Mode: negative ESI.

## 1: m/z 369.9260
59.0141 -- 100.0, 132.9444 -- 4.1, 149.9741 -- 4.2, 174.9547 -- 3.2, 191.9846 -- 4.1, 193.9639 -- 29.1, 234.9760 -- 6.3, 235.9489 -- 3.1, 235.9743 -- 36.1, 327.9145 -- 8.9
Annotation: Reads as inorganic or metal-containing ion. (p = 0.80). Retention 0.8 min. Collision energy 40.

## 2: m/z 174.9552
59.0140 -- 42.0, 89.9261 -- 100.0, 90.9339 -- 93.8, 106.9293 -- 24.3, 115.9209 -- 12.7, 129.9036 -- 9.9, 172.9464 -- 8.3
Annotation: Reads as inorganic or metal-containing ion. (p = 0.80). Retention 0.8 min. Collision energy 40.

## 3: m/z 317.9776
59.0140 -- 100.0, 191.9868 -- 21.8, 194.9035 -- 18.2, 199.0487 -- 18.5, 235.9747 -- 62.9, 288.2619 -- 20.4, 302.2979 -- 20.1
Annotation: Probably not a sample metabolite as such: salt cluster ion, C6H11NO8PNaK-. This scan alone may not settle the call. (p = 0.82). Retention 0.8 min. Collision energy 40.

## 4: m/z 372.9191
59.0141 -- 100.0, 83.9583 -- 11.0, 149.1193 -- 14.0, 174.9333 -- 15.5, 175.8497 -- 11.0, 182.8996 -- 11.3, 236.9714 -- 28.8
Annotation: Unknown. Retention 0.8 min. Collision energy 40.

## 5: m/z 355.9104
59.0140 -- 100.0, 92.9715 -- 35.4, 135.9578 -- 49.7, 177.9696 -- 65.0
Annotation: Reads as inorganic or metal-containing ion. (p = 0.65). Retention 0.8 min. Collision energy 40.

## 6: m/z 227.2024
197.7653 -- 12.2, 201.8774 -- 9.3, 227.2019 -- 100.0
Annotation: Tentative composition C14H27O2-. This scan alone may not settle the call. Retention 0.8 min. Collision energy 40.

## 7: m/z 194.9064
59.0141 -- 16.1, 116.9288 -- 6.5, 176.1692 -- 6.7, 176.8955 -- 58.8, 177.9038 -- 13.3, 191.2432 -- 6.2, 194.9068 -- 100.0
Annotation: Reads as inorganic or metal-containing ion. (p = 0.80). Retention 0.8 min. Collision energy 40.

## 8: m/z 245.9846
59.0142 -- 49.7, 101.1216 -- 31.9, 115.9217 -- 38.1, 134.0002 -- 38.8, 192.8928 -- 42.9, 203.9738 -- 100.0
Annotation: Reads as inorganic or metal-containing ion. This scan alone may not settle the call. (p = 0.78). Retention 0.8 min. Collision energy 40.

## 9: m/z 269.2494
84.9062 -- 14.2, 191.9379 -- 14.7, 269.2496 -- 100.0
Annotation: The ion is C17H33O2-. This scan alone may not settle the call. Retention 0.8 min. Collision energy 40.

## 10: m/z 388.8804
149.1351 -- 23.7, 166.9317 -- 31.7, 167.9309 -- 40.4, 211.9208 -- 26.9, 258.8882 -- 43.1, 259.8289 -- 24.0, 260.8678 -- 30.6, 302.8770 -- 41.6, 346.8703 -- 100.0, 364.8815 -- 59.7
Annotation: Reads as inorganic or metal-containing ion. (p = 0.80). Retention 0.8 min. Collision energy 40.

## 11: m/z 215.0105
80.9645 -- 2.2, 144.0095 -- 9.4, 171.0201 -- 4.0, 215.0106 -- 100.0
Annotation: C10H3N2O4-; most likely C10H4N2O4 as [M-H]-. No structure assigned. (p = 0.84). Retention 0.8 min. Collision energy 40.
Possible structures for C10H4N2O4 [M-H]- (probability): pyrrolo[3,4-f]isoindole-1,3,5,7-tetrone, O=c1[nH]c(=O)c2cc3c(=O)[nH]c(=O)c3cc12, p=37%; 1,7-dihydropyrrolo[3,2-f]indole-2,3,5,6-tetrone, O=c1[nH]c2cc3[nH]c(=O)c(=O)c3cc2c1=O, p=19%; pyrrolo[3,4-e]isoindole-1,3,6,8-tetrone, O=c1[nH]c(=O)c2c1ccc1c(=O)[nH]c(=O)c12, p=7%; other, p=37%

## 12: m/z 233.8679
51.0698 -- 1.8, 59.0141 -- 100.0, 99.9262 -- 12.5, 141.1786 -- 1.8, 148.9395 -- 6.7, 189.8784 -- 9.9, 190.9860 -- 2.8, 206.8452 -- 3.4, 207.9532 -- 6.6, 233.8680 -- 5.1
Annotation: Reads as inorganic or metal-containing ion. (p = 0.80). Retention 0.8 min. Collision energy 40.

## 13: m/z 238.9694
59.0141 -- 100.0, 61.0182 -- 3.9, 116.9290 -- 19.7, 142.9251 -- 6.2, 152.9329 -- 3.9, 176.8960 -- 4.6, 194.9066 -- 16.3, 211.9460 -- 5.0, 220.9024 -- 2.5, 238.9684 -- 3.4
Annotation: Ranked ion formulas (unconfirmed): C6H7O6S2- (score 0.41, explains 41%). Retention 0.9 min. Collision energy 40.

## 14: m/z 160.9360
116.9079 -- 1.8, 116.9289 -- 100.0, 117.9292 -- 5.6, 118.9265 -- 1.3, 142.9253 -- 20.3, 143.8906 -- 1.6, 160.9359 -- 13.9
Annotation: Reads as inorganic or metal-containing ion. (p = 0.80). Retention 0.9 min. Collision energy 40.

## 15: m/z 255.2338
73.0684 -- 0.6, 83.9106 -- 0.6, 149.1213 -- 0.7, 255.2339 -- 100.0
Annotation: Tentative composition C16H31O2-. Retention 0.9 min. Collision energy 40.

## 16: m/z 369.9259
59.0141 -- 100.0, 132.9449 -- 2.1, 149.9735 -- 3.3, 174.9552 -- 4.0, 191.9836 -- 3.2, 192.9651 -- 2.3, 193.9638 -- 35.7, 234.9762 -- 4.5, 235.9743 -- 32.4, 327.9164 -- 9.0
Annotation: Reads as inorganic or metal-containing ion. (p = 0.80). Retention 0.9 min. Collision energy 40.

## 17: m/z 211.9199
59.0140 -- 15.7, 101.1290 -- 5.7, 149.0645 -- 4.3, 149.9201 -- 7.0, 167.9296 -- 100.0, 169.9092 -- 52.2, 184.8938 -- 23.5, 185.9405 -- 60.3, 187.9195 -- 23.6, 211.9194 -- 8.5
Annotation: Reads as inorganic or metal-containing ion. (p = 0.80). Retention 0.9 min. Collision energy 40.

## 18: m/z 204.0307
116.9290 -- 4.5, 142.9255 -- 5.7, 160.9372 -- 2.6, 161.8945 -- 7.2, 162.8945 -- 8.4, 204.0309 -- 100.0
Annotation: Reads as inorganic or metal-containing ion. (p = 0.80). Retention 0.9 min. Collision energy 40.

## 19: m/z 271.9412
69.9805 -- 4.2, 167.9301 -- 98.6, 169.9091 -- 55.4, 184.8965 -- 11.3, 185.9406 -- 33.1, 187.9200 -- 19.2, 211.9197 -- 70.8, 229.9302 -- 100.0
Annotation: Reads as inorganic or metal-containing ion. (p = 0.80). Retention 0.9 min. Collision energy 40.

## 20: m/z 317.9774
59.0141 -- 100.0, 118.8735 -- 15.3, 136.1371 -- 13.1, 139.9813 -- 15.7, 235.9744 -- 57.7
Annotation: Probably not a sample metabolite as such: salt cluster ion, C6H11NO8PNaK-. This scan alone may not settle the call. (p = 0.84). Retention 0.9 min. Collision energy 40.

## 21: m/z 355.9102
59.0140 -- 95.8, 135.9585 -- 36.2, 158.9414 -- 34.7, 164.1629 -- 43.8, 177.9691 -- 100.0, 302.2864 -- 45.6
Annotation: Reads as inorganic or metal-containing ion. This scan alone may not settle the call. (p = 0.78). Retention 1.0 min. Collision energy 40.

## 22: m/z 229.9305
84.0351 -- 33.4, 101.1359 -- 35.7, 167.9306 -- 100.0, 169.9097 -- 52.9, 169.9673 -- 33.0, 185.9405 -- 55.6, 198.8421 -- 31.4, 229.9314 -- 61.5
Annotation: Reads as inorganic or metal-containing ion. (p = 0.80). Retention 1.0 min. Collision energy 40.

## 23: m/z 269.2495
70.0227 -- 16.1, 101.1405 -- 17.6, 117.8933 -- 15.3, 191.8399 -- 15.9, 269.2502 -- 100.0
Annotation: The ion is C17H33O2-. Retention 1.0 min. Collision energy 40.

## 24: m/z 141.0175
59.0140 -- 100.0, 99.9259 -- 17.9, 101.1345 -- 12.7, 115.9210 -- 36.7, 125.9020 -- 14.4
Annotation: No confident match or formula. Retention 1.1 min. Collision energy 40.

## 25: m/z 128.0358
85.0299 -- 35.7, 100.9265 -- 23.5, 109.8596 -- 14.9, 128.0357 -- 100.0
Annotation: The ion is C5H6NO3-. Retention 1.1 min. Collision energy 40.

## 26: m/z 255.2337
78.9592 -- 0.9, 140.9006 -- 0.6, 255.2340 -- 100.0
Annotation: Tentative composition C16H31O2-. This scan alone may not settle the call. Retention 1.1 min. Collision energy 40.

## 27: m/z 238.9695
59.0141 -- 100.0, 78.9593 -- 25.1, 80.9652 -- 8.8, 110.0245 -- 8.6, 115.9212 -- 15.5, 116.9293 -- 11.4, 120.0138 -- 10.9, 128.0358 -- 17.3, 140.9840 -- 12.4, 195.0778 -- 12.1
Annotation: Ranked ion formulas (unconfirmed): C6H7O6S2- (score 0.29, explains 33%). Retention 1.1 min. Collision energy 40.

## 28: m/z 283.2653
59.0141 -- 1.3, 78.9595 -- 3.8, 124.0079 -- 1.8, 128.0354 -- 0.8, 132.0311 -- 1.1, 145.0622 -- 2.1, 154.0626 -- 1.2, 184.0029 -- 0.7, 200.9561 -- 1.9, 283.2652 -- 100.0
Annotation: C18H35O2-; most likely C18H36O2 as [M-H]-. No structure assigned. Retention 1.2 min. Collision energy 40.

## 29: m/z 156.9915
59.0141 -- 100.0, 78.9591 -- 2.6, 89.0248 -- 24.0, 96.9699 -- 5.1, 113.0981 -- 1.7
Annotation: Losses from the precursor: H3PO4 to 59.0141. Retention 1.2 min. Collision energy 40.

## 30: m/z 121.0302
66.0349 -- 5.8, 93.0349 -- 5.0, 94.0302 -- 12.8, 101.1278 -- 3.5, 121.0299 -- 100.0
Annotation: Tentative composition C7H5O2-. Retention 1.3 min. Collision energy 40.

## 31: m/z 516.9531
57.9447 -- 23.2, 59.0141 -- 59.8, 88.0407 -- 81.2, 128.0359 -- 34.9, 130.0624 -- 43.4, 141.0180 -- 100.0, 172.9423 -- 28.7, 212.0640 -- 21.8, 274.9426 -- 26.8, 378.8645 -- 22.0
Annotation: Probably not a sample metabolite as such: salt cluster ion, C10H18O14PNa2K2-. This scan alone may not settle the call. (p = 0.71). Retention 1.3 min. Collision energy 40.

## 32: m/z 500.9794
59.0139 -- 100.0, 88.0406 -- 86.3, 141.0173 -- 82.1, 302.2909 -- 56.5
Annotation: Probably not a sample metabolite as such: salt cluster ion, C12H18O12Na3K2-. This scan alone may not settle the call. (p = 0.81). Retention 1.3 min. Collision energy 40.

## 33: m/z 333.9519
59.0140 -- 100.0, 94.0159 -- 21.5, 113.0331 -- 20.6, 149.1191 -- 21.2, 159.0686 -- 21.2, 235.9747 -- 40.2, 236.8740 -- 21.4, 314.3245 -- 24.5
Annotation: Probably not a sample metabolite as such: salt cluster ion, C6H11NO8PK2-. This scan alone may not settle the call. (p = 0.94). Retention 1.3 min. Collision energy 40.

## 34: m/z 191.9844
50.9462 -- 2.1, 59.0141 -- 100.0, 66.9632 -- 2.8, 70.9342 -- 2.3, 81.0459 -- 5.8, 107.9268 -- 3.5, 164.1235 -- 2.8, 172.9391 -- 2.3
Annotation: No annotation. Retention 1.4 min. Collision energy 40.

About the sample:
Source: Mus musculus
Acquired on: Thermo Q Exactive HF hybrid Orbitrap
This injection: material: anterior cingulate cortex; genotype: Shank3b knockout; treatment: KO; chromatography: Reversed phase; Thermo Hypersil GOLD aQ (100 x 2.1mm,1.9um); sample source: Anterior Cingulate Cortex
Title: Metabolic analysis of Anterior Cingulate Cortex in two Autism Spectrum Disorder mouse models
